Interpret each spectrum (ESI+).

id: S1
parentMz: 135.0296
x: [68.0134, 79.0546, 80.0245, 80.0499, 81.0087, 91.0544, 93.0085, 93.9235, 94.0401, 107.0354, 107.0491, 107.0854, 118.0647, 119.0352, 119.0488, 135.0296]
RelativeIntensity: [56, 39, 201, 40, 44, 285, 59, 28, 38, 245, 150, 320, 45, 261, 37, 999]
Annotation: Ion formula C5H3N4O+; adduct and structure open. This ion alone may not settle the call. Eluted at 8.1 min. Energy setting: 30.

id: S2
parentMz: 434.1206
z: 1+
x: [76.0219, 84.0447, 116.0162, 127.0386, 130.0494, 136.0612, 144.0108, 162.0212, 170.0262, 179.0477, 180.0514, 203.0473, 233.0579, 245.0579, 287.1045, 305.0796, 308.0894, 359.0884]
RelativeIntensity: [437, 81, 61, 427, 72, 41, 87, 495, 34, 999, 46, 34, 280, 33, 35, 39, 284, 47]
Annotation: C16H24N3O9S+; most likely C16H23N3O9S as [M+H]+. No structure assigned. Class: Carboxylic acids and derivatives. (p = 0.86). Eluted at 8.1 min. Energy setting: 30.
Peak formulas, by exact mass: m/z 76.0219 C2H6NS+; m/z 84.0447 C4H6NO+; m/z 116.0162 C4H6NOS+; m/z 127.0386 C6H7O3+; m/z 130.0494 C5H8NO3+; m/z 136.0612 C4H10NO4+; m/z 144.0108 C5H6NO2S+; m/z 162.0212 C5H8NO3S+; m/z 179.0477 C5H11N2O3S+; m/z 308.0894 C15H16O7+•

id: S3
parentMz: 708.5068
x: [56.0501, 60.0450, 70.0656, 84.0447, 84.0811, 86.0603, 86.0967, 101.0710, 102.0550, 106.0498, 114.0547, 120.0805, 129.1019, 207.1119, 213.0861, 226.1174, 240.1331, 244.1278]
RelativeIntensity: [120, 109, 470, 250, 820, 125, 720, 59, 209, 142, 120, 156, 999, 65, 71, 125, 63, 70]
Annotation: Low-mass fragments fit 129.1019 C6H13N2O+, 120.0805 C8H10N+, 114.0547 C5H8NO2+, 106.0498 C3H8NO3+, 102.0550 C4H8NO2+, 101.0710 C4H9N2O+, 86.0967 C5H12N+, 86.0603 C4H8NO+, 84.0811 C5H10N+, 84.0447 C4H6NO+, 70.0656 C4H8N+. No formula scored well. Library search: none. The spectrum may be mixed. Eluted at 8.2 min. Energy setting: 30.

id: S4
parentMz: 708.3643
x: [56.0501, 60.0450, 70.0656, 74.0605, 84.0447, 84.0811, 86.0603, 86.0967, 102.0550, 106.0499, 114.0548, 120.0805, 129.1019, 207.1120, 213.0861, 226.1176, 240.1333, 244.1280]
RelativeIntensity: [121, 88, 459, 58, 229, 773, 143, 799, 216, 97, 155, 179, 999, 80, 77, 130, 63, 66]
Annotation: Low-mass fragments fit 129.1019 C6H13N2O+, 120.0805 C8H10N+, 114.0548 C5H8NO2+, 106.0499 C3H8NO3+, 102.0550 C4H8NO2+, 86.0967 C5H12N+, 86.0603 C4H8NO+, 84.0811 C5H10N+, 84.0447 C4H6NO+, 74.0605 C3H8NO+, 70.0656 C4H8N+. No formula scored well. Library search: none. The spectrum may be mixed. Eluted at 8.2 min. Energy setting: 30.

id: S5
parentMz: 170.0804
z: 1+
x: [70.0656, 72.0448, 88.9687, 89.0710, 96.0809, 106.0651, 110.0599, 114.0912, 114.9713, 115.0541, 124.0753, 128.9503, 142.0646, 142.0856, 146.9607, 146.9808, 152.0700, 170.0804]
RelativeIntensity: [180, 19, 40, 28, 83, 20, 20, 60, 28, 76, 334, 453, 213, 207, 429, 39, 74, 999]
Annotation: Tentative composition C8H12NO3+. The spectrum may be mixed. Eluted at 8.2 min. Energy setting: 30.

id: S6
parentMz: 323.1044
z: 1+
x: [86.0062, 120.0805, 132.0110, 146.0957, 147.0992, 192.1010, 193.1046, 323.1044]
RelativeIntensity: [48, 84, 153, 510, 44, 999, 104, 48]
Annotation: Candidate ion formulas, none certain: C15H19N2O4S+ (89% of fragment height). The first would be C15H18N2O4S as [M+H]+. Assuming C15H19N2O4S+: assigned ions: 192.1010 C11H14NO2+, 146.0957 C10H12N+, 132.0110 C4H6NO2S+, 120.0805 C8H10N+, 86.0062 C3H4NS+. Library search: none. Eluted at 8.6 min. Energy setting: 30.

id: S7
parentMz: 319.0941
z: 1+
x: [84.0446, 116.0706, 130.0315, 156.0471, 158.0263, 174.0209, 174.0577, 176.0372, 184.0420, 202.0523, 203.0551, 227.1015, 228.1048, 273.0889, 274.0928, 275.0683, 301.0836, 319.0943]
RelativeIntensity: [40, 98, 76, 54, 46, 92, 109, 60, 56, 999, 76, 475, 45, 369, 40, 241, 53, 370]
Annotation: Losses from the precursor: CH2O2 to 273.0889. Low-mass fragments fit 116.0706 C5H10NO2+. No formula scored well. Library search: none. Eluted at 8.9 min. Energy setting: 30.

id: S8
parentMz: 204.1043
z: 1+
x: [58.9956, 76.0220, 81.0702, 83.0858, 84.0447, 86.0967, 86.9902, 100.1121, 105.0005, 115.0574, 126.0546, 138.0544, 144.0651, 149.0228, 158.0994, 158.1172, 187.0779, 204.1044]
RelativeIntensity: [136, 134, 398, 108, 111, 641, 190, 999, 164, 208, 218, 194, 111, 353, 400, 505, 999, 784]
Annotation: [M+H]+ of C9H17NO2S; best candidate, uncertain: 2-pentyl-1,3-thiazolidine-4-carboxylic acid, CCCCCC1NC(C(=O)O)CS1. Class: Carboxylic acids and derivatives. (p = 0.67). Eluted at 9.1 min. Energy setting: 30.
Peak formulas, by exact mass: m/z 58.9956 C2H3S+; m/z 76.0220 C2H6NS+; m/z 81.0702 C6H9+; m/z 83.0858 C6H11+; m/z 84.0447 C4H6NO+; m/z 86.0967 C5H12N+; m/z 86.9902 C3H3OS+; m/z 100.1121 C6H14N+; m/z 105.0005 C3H5O2S+; m/z 115.0574 C6H11S+; m/z 126.0546 C6H8NO2+; m/z 158.0994 C8H16NS+; m/z 158.1172 C8H16NO2+; m/z 187.0779 C9H15O2S+; m/z 204.1044 C9H18NO2S+ precursor
Structure candidates for C9H17NO2S [M+H]+, most likely first: 2-pentyl-1,3-thiazolidine-4-carboxylic acid, CCCCCC1NC(C(=O)O)CS1, p=67%; 2-pentan-2-yl-1,3-thiazolidine-4-carboxylic acid, CCCC(C)C1NC(C(=O)O)CS1, p=6%; none of these, p=27%

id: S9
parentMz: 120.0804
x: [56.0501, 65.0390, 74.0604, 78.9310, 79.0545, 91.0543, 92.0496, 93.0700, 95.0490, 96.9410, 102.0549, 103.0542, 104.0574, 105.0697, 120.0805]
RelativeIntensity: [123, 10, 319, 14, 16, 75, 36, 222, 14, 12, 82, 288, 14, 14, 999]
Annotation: Ion formula C8H10N+; adduct and structure open. Possibly formed in the source. (p = 1.00). Eluted at 9.3 min. Energy setting: 30.
Peak formulas, by exact mass: m/z 56.0501 C3H6N+; m/z 79.0545 C6H7+; m/z 91.0543 C7H7+; m/z 92.0496 C6H6N+; m/z 93.0700 C7H9+; m/z 103.0542 C8H7+; m/z 120.0805 C8H10N+ precursor

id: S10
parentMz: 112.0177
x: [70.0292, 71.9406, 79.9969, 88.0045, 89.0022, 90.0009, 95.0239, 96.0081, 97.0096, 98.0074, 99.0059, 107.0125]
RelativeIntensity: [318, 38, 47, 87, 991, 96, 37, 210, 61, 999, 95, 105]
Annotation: No formula scored well. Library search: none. Eluted at 10.3 min. Energy setting: 30.

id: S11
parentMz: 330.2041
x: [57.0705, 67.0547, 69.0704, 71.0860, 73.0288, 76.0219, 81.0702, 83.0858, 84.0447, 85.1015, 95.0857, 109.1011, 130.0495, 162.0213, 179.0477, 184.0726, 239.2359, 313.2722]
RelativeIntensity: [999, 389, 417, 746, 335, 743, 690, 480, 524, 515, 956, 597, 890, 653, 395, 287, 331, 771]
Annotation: Low-mass fragments fit 130.0495 C5H8NO3+, 109.1011 C8H13+, 95.0857 C7H11+, 85.1015 C6H13+, 84.0447 C4H6NO+, 83.0858 C6H11+, 81.0702 C6H9+, 73.0288 C3H5O2+, 71.0860 C5H11+, 69.0704 C5H9+, 67.0547 C5H7+. No formula scored well. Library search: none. Eluted at 10.7 min. Energy setting: 30.

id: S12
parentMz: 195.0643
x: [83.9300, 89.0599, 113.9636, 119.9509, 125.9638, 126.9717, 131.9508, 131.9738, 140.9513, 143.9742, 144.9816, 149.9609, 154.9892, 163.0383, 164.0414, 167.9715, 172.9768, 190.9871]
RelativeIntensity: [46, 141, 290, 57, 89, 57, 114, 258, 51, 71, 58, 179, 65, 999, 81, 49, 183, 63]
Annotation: C10H11O4+; most likely C10H10O4 as [M+H]+. No structure assigned. Eluted at 10.8 min. Energy setting: 30.

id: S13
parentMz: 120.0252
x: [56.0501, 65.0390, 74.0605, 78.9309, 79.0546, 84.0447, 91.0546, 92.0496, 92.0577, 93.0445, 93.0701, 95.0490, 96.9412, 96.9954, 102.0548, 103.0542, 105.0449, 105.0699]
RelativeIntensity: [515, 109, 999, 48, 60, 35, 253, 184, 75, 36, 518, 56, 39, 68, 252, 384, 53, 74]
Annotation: No formula scored well. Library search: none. Eluted at 11.3 min. Energy setting: 30.

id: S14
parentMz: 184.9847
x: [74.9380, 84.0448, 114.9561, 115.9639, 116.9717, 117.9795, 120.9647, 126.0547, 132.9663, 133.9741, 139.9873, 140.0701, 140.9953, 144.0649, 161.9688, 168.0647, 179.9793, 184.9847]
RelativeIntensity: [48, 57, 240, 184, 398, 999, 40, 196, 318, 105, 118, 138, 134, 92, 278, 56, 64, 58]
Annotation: Likely inorganic or metal-containing ion. (p = 0.80). Eluted at 11.3 min. Energy setting: 30.

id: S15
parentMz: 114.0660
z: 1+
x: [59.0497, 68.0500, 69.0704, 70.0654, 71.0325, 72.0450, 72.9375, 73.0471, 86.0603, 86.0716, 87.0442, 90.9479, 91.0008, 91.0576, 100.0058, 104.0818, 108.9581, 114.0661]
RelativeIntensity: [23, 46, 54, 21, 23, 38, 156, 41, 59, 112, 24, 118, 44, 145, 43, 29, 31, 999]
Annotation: Tentative composition C4H8N3O+. This spectrum alone may not be enough to confirm it. Eluted at 12.1 min. Energy setting: 30.

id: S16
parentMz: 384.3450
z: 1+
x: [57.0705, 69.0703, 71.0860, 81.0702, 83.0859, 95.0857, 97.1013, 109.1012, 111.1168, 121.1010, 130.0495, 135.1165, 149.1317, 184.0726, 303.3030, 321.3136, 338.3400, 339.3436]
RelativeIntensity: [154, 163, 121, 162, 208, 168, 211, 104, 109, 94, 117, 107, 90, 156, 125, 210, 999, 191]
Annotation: C23H46NO3+; most likely C23H45NO3 as [M+H]+. No structure assigned. (p = 0.88). Eluted at 12.5 min. Energy setting: 30.
Peak formulas, by exact mass: m/z 57.0705 C4H9+; m/z 69.0703 C5H9+; m/z 71.0860 C5H11+; m/z 81.0702 C6H9+; m/z 83.0859 C6H11+; m/z 95.0857 C7H11+; m/z 97.1013 C7H13+; m/z 109.1012 C8H13+; m/z 111.1168 C8H15+; m/z 121.1010 C9H13+; m/z 130.0495 C5H8NO3+; m/z 135.1165 C10H15+; m/z 149.1317 C11H17+; m/z 321.3136 C22H41O+
Structure candidates for C23H45NO3 [M+H]+, most likely first: 23-amino-23-oxotricosanoic acid, NC(=O)CCCCCCCCCCCCCCCCCCCCCC(=O)O, p=14%; none of these, p=86%

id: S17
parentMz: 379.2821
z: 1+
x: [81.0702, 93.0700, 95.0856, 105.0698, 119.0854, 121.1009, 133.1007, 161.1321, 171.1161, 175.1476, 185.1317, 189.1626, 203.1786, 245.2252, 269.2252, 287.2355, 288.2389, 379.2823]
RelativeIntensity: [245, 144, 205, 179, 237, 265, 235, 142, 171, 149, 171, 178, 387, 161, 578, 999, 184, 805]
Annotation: Ion formula C23H39O4+; adduct and structure open. Class: Glycerolipids. (p = 1.00). Eluted at 12.9 min. Energy setting: 30.
Peak formulas, by exact mass: m/z 81.0702 C6H9+; m/z 93.0700 C7H9+; m/z 95.0856 C7H11+; m/z 105.0698 C8H9+; m/z 119.0854 C9H11+; m/z 121.1009 C9H13+; m/z 133.1007 C10H13+; m/z 161.1321 C12H17+; m/z 171.1161 C13H15+; m/z 175.1476 C13H19+; m/z 185.1317 C14H17+; m/z 189.1626 C14H21+; m/z 203.1786 C15H23+; m/z 245.2252 C18H29+; m/z 269.2252 C20H29+; m/z 379.2823 C23H39O4+ precursor

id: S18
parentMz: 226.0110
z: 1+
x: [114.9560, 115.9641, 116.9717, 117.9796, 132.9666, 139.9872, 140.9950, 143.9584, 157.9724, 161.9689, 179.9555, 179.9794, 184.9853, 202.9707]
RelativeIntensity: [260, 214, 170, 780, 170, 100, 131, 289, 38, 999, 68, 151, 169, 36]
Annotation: Likely inorganic or metal-containing ion. (p = 0.80). Eluted at 13.5 min. Energy setting: 30.

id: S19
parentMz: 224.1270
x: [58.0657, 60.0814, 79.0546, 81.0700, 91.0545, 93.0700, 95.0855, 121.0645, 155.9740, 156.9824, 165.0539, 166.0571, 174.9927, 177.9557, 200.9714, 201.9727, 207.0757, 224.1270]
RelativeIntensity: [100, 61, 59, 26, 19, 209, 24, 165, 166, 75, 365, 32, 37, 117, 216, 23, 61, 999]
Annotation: Tentative composition C12H18NO3+. (p = 0.82). Eluted at 14.5 min. Energy setting: 30.
Peak formulas, by exact mass: m/z 58.0657 C3H8N+; m/z 60.0814 C3H10N+; m/z 79.0546 C6H7+; m/z 81.0700 C6H9+; m/z 91.0545 C7H7+; m/z 93.0700 C7H9+; m/z 95.0855 C7H11+; m/z 121.0645 C8H9O+; m/z 165.0539 C9H9O3+; m/z 224.1270 C12H18NO3+ precursor

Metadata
Organism or sample type: Homo sapiens
Time: 72 h pyruvate deprivation
Treatment: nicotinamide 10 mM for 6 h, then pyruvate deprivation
Strain: RKO
Method: positive mode, HSS T3 reversed phase
Material: colorectal cancer cells
Genotype: SIRT3 knockdown (shSIRT3)
Project: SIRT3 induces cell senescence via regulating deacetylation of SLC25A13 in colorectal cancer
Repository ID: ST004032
